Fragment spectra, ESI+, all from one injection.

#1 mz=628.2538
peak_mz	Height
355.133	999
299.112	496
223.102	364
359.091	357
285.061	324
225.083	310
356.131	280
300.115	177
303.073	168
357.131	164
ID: Reads as siloxane background ion. A better scan would help confirm this. Estimated probability 0.63. tR 742 s.

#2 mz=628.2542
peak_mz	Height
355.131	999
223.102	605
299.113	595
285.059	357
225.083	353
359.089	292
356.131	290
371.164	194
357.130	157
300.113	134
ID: Reads as siloxane background ion. A better scan would help confirm this. Estimated probability 0.76. tR 746 s.

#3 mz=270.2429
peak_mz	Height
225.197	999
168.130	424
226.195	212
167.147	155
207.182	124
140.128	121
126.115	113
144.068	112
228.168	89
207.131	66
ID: Best ion formula, uncertain: C16H32NO2+. Some main peaks are unassigned, so the spectrum may be mixed. tR 751 s.

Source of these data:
Study organism: Colostethus panamansis
Instrument: maXis
Study design: Bacterial isolates cultured from the skin of Panamanian rocket frogs were extracted and profiled by LC-MS/MS to map metabolites onto a 3D frog model. Isolates come from dorsal and ventral body regions of four frogs. Controls include an R2A medium blank and pure compounds.
Medium: R2A broth
Setting: dorsal skin
Extract: ethyl acetate
Title: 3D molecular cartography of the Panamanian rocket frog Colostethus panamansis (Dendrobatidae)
Keywords: Colostethus panamansis, 3D molecular cartography, skin-associated bacteria
